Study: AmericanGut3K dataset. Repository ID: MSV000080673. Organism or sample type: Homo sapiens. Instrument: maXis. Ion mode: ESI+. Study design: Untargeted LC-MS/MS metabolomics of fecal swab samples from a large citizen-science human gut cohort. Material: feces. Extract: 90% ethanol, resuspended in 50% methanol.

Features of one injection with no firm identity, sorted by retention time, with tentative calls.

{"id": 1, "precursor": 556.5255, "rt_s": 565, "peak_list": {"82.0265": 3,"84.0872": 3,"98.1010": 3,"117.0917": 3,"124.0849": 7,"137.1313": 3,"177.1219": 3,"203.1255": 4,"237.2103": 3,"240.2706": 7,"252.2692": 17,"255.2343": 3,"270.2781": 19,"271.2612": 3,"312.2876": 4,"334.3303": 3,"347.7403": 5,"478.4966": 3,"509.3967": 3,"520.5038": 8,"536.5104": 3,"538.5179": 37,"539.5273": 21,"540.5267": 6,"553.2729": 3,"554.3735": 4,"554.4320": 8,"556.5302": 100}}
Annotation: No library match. Formula: undetermined. Mass differences fit 2 H2O to 520.5038. Fragments with one fitting formula: 117.0917 C6H13O2+.

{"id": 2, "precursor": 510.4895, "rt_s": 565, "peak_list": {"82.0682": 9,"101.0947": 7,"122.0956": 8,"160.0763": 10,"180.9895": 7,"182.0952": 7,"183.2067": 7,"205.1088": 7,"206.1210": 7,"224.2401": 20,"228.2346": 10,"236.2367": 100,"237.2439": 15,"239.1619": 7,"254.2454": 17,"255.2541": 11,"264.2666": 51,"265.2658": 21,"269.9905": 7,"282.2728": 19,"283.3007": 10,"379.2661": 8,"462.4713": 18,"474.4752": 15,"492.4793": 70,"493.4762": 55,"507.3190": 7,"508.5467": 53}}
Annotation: Tentatively the lipid Cer 32:1;O2 (C32H63NO3, [M+H]+). A better scan would help confirm this.
Fragment ions: 122.0956 = C8H12N+ | 236.2367 = C16H30N+ | 264.2666 = C18H34N+ | 283.3007 = C19H39O+ | 492.4793 = C32H62NO2+ loss of H2O

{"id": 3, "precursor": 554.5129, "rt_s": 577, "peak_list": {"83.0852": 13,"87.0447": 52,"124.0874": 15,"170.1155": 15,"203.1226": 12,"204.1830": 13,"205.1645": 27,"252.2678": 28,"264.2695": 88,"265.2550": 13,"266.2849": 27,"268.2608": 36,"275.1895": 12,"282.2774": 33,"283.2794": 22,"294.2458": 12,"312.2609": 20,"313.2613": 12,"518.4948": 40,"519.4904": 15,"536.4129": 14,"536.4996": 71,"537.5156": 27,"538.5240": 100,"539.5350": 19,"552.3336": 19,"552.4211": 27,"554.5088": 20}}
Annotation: The ion is C34H68NO4+.

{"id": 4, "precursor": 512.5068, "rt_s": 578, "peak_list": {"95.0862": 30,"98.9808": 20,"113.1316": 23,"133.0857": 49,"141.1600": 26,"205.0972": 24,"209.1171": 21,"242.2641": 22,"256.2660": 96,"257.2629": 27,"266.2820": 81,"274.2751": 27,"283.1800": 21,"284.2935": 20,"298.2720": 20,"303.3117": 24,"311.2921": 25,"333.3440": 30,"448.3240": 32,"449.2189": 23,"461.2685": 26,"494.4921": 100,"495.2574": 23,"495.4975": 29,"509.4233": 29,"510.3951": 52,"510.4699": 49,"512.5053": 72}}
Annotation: Best ion formula, uncertain: C32H66NO3+. A better scan would help confirm this.

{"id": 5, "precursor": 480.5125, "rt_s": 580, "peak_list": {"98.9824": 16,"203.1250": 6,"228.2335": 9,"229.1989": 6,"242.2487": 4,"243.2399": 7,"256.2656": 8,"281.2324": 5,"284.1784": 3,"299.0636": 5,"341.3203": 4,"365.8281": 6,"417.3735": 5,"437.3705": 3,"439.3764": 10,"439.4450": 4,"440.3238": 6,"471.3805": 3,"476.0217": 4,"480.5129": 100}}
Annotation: Best ion formula, uncertain: C32H66NO+. A better scan would help confirm this.

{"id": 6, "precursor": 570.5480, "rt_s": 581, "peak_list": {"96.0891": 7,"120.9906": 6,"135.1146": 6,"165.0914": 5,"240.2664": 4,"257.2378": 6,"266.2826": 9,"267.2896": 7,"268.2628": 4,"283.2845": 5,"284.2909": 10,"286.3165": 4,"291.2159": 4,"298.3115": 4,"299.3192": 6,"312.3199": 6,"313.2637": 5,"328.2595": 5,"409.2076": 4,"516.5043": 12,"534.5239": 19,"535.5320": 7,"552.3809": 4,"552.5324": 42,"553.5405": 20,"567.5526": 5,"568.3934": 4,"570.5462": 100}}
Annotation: Likely formula C35H71NO4 ([M+H]+, ion C35H72NO4+). A better scan would help confirm this.
Fragment ions: 165.0914 = C10H13O2+ | 266.2826 = C18H36N+ | 268.2628 = C17H34NO+ | 298.3115 = C19H40NO+ | 534.5239 = C35H68NO2+ loss of 2 H2O | 552.5324 = C35H70NO3+ loss of H2O | 570.5462 = precursor

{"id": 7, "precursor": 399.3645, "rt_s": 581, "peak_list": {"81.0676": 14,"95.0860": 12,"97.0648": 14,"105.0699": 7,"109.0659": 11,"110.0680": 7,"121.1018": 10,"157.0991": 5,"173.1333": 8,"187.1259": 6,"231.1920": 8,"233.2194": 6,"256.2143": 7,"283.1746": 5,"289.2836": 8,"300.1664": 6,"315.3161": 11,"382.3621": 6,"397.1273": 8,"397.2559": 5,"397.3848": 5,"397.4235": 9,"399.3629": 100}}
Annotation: Best ion formula, uncertain: C28H47O+. A better scan would help confirm this.

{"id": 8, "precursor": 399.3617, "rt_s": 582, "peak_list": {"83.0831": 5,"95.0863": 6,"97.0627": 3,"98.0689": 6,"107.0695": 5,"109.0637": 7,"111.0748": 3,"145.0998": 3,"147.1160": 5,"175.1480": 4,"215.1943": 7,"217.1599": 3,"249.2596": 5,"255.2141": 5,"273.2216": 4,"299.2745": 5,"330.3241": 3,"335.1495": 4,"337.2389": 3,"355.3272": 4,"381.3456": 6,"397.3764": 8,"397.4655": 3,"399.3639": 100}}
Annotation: Likely formula C28H46O ([M+H]+, ion C28H47O+).

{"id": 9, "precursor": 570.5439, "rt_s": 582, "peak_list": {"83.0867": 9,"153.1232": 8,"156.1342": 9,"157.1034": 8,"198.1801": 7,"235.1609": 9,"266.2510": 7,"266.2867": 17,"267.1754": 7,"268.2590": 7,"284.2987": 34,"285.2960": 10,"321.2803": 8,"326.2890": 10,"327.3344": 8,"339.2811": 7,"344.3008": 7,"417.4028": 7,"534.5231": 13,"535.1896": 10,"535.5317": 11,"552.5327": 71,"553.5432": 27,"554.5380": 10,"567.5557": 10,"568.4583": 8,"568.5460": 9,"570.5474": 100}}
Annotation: Likely formula C35H71NO4 ([M+H]+, ion C35H72NO4+).

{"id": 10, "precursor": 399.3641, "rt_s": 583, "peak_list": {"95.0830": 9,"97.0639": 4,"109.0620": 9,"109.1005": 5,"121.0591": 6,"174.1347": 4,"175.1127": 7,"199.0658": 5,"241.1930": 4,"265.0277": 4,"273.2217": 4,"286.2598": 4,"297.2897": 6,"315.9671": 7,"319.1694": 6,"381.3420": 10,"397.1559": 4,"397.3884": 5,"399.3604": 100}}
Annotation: The ion is C28H47O+. A better scan would help confirm this.

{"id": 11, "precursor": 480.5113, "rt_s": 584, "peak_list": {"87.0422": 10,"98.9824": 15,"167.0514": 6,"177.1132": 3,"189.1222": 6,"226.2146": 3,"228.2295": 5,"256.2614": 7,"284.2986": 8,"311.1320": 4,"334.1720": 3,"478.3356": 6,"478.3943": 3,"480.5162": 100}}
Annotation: Best ion formula, uncertain: C32H66NO+. A better scan would help confirm this.

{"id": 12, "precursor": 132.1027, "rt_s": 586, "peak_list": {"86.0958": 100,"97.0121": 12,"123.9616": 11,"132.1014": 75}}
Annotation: Likely formula C6H13NO2 ([M+H]+, ion C6H14NO2+). A better scan would help confirm this.
Fragment ions: 86.0958 = C5H12N+ loss of CH2O2 | 132.1014 = precursor
Chance of each structure for C6H13NO2 [M+H]+: Leucine, CC(C)CC(N)C(=O)O, p=0.28 | other, p=0.72

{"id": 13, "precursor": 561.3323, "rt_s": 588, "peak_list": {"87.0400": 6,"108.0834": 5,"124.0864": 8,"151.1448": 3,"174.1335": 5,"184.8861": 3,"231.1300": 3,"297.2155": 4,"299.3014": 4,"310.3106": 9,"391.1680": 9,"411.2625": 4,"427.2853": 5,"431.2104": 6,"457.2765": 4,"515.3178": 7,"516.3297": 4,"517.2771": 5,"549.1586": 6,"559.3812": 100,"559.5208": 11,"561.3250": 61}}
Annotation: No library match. Formula: undetermined. Fragments with one fitting formula: 174.1335 C6H16N5O+, 124.0864 C6H10N3+.

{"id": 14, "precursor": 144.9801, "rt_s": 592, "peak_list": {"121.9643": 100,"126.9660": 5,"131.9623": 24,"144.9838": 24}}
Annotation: Best ion formula, uncertain: C5H2N2NaS+. Some main peaks are unassigned, so the spectrum may be mixed.

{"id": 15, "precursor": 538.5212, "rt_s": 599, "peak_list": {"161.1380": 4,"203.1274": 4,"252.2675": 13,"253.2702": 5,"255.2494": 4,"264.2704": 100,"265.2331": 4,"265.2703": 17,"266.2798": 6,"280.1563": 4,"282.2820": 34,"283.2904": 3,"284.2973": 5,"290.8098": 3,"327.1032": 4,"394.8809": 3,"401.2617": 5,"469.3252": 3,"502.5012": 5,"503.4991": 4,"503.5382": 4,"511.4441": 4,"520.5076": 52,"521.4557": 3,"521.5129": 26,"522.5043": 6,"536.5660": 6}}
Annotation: The ion is C34H68NO3+. A better scan would help confirm this.

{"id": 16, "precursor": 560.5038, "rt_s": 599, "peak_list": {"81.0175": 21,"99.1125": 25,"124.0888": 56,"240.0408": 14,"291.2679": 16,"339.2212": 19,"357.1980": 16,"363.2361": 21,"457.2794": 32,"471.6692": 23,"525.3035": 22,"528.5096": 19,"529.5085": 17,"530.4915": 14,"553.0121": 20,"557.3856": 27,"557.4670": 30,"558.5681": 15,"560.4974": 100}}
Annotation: Best ion formula, uncertain: C36H66NO3+. A better scan would help confirm this.

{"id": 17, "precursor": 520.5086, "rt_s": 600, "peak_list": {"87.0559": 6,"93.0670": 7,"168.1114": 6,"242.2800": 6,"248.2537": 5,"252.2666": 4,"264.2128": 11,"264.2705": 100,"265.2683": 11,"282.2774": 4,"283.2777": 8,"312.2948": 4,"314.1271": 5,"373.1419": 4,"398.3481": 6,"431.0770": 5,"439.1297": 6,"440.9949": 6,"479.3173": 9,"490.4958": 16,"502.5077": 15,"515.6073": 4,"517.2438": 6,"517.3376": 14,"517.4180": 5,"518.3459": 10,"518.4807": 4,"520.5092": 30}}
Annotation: The ion is C34H66NO2+.

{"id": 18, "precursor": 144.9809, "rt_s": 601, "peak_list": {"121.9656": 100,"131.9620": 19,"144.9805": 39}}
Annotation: Reads as inorganic or metal-containing ion.

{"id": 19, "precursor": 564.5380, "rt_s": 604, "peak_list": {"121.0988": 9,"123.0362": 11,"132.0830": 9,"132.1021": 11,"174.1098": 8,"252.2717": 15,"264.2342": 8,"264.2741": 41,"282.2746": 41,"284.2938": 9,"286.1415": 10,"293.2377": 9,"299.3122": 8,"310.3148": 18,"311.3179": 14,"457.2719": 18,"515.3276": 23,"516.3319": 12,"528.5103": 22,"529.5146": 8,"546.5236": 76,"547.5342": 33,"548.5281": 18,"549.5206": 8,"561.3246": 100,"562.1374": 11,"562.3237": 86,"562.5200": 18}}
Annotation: The ion is C36H70NO3+. Some main peaks are unassigned, so the spectrum may be mixed.
